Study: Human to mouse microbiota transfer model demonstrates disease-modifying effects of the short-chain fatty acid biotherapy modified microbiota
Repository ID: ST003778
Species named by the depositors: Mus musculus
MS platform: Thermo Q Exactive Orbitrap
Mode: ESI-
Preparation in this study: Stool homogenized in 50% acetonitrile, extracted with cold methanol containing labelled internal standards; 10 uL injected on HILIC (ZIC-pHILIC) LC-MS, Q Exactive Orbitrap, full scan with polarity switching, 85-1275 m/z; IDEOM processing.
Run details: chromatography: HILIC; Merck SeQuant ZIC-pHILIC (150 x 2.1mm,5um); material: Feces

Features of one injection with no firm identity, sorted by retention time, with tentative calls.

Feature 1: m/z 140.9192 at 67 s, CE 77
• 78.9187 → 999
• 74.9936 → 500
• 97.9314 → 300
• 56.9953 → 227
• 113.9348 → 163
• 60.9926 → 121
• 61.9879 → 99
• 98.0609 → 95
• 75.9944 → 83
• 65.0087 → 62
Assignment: Tentatively bromomethanetriol, OC(O)(O)Br (CH3BrO3, [M-H]-). Some main peaks are unassigned, so the spectrum may be mixed. The spectrum may be mixed.

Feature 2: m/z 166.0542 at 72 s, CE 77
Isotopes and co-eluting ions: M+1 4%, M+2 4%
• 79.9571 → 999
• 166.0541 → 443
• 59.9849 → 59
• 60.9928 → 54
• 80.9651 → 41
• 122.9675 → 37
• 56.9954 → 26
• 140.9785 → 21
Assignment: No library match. Candidate ion formulas, none certain: C5H12NO3S- (score 0.89, explains 66%). If right, neutral C5H13NO3S, [M-H]-. If C5H12NO3S-: peaks explained: 80.9651 HO3S-, 60.9928 CHO3-.

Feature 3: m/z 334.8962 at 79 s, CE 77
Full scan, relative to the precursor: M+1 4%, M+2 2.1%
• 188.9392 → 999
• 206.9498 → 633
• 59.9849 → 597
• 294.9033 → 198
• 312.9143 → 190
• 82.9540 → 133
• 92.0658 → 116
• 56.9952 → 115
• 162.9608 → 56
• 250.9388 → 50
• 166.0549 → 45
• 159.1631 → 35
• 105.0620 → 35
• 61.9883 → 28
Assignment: Reads as inorganic or metal-containing ion.

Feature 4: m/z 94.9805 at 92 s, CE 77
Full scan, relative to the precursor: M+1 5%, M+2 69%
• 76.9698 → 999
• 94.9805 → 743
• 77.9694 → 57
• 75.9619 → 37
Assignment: Reads as inorganic or metal-containing ion. This scan alone may not settle the call.

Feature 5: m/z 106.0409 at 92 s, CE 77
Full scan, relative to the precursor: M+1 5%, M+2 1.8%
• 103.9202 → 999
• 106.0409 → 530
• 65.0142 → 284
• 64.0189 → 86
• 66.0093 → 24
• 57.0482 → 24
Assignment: C5H4N3-; most likely C5H5N3 as [M-H]-. No structure assigned. Some main peaks are unassigned, so the spectrum may be mixed.

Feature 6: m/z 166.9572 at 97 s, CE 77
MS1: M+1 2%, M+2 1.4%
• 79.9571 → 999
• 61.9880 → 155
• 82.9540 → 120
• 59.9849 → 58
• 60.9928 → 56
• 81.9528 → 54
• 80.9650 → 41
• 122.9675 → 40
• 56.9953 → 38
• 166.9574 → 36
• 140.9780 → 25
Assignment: Reads as inorganic or metal-containing ion.

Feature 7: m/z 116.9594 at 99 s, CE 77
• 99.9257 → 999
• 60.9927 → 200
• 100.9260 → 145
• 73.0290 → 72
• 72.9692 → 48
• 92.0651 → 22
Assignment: Reads as inorganic or metal-containing ion. The spectrum may be mixed.

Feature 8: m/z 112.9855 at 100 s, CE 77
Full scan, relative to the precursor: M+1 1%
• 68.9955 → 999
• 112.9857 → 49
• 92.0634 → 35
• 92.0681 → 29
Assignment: Tentatively Trifluoroacetic acid, O=C(O)C(F)(F)F (C2HF3O2, [M-H]-). Class: Carboxylic acids and derivatives.
Structure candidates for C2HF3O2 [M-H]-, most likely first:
Trifluoroacetic acid, O=C(O)C(F)(F)F: 0.51
2,2-difluoro-2-hydroxyacetyl fluoride, O=C(F)C(O)(F)F: 0.10
3,3,4-trifluorodioxetane, FC1OOC1(F)F: 0.04
other: 0.35
Peaks:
68.9955: CF3-
112.9857: C2F3O2- precursor

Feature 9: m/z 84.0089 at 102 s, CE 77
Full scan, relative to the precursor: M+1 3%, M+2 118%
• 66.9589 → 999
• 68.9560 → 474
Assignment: Best ion formula, uncertain: C3H2NO2-.

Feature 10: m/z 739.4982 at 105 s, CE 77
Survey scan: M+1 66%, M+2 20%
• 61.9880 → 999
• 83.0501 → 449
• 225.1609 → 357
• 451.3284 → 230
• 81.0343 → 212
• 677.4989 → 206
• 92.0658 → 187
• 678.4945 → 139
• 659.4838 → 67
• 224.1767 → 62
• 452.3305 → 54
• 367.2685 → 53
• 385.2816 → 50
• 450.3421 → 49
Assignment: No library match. No formula scored well. Small ions: 83.0501 C5H7O-, 81.0343 C5H5O-.

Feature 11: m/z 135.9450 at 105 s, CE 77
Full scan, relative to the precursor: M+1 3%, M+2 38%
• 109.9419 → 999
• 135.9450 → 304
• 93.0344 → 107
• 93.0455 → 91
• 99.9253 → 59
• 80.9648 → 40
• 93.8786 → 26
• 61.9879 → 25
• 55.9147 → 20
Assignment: Reads as inorganic or metal-containing ion.

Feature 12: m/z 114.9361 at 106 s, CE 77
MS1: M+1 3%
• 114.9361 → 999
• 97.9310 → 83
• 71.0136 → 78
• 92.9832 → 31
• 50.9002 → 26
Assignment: Reads as inorganic or metal-containing ion.

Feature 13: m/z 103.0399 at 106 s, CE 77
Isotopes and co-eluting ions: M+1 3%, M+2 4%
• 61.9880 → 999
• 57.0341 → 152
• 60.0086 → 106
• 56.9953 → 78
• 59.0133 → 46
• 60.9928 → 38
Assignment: Ion formula C4H7O3-; adduct and structure open. Some main peaks are unassigned, so the spectrum may be mixed.

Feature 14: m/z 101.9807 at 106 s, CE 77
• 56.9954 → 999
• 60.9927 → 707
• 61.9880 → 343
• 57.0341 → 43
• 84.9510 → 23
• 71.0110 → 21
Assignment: Likely salt cluster ion: HNO4Na-.

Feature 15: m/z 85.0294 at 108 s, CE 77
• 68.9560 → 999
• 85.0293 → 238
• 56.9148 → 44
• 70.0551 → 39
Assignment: Best ion formula, uncertain: C4H5O2-. The spectrum may be mixed.

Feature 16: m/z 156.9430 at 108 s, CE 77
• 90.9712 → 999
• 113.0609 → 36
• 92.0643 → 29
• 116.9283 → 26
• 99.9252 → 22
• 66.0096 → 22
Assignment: Reads as inorganic or metal-containing ion. The spectrum may be mixed.

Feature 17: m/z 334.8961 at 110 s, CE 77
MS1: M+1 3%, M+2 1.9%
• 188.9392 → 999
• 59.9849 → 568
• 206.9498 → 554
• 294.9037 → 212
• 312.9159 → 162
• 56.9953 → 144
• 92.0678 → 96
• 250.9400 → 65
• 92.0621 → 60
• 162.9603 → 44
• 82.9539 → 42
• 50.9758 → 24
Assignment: Reads as inorganic or metal-containing ion.

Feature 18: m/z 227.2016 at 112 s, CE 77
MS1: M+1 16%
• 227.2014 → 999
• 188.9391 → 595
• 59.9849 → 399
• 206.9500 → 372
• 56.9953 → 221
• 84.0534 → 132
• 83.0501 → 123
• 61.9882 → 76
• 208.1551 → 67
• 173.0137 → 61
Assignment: Best ion formula, uncertain: C14H27O2-. Some main peaks are unassigned, so the spectrum may be mixed.

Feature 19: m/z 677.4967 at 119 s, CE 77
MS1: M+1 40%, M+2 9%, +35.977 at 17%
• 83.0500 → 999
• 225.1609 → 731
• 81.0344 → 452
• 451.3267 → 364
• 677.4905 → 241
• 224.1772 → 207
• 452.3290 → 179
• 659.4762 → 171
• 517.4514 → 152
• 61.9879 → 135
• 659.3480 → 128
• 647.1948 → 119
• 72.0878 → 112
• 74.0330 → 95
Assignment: Best ion formula, uncertain: C36H65N6O6-.
Peaks:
81.0344: C5H5O-
83.0500: C5H7O-
224.1772: C12H22N3O-
225.1609: C12H21N2O2-
451.3267: C24H43N4O4-
517.4514: C33H59NO3-•
677.4905: C36H65N6O6- precursor

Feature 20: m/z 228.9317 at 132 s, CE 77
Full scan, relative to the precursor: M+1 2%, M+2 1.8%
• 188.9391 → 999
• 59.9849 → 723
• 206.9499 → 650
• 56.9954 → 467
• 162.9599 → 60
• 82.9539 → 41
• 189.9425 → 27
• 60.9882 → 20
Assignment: Reads as inorganic or metal-containing ion.

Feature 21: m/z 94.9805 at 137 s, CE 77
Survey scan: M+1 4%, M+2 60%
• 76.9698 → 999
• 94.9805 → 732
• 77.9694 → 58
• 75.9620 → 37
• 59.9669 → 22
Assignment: Reads as inorganic or metal-containing ion. This scan alone may not settle the call.

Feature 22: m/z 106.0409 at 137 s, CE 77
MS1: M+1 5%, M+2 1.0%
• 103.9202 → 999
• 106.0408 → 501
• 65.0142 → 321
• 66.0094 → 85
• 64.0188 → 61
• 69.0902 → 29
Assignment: C5H4N3-; most likely C5H5N3 as [M-H]-. No structure assigned.

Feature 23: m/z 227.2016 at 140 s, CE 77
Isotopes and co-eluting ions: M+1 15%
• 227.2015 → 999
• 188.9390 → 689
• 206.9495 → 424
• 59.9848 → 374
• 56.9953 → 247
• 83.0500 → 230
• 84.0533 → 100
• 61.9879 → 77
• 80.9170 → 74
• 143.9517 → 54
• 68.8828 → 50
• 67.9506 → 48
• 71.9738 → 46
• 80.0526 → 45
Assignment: Best ion formula, uncertain: C14H27O2-. Some main peaks are unassigned, so the spectrum may be mixed.

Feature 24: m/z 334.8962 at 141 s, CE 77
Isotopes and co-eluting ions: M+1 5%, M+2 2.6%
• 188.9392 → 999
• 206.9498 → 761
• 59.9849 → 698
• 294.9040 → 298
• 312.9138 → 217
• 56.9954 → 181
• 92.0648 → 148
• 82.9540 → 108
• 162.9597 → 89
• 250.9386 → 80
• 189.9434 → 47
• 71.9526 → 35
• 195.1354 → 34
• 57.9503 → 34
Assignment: Reads as inorganic or metal-containing ion.

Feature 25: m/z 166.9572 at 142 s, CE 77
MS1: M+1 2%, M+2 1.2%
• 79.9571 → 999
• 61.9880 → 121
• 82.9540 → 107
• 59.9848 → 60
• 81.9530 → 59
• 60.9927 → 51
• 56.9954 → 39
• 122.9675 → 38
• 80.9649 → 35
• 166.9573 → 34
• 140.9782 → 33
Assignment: Reads as inorganic or metal-containing ion.

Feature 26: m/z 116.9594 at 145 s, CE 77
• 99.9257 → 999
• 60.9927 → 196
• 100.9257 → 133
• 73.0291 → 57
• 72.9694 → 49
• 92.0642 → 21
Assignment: Reads as inorganic or metal-containing ion. The spectrum may be mixed.

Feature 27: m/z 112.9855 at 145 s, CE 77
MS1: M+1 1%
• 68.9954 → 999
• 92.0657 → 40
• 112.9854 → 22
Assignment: Tentatively Trifluoroacetic acid, O=C(O)C(F)(F)F (C2HF3O2, [M-H]-). Class: Carboxylic acids and derivatives.
Structure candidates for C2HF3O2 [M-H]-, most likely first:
Trifluoroacetic acid, O=C(O)C(F)(F)F: 0.52
2,2-difluoro-2-hydroxyacetyl fluoride, O=C(F)C(O)(F)F: 0.10
3,3,4-trifluorodioxetane, FC1OOC1(F)F: 0.04
other: 0.34
Peaks:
68.9954: CF3-
112.9854: C2F3O2- precursor

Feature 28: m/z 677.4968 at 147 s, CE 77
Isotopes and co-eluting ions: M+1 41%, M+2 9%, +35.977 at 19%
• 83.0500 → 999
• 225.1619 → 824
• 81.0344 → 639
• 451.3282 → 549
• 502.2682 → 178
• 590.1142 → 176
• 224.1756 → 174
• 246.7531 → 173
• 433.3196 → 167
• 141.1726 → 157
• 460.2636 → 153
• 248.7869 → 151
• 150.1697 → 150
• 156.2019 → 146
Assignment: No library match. No formula scored well. Small ions: 83.0500 C5H7O-, 81.0344 C5H5O-.

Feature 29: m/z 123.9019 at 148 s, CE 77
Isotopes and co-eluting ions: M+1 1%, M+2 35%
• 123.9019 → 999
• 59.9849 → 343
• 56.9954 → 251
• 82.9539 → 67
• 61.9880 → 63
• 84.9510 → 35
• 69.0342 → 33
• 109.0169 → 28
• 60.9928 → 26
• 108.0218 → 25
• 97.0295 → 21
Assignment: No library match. No formula scored well.
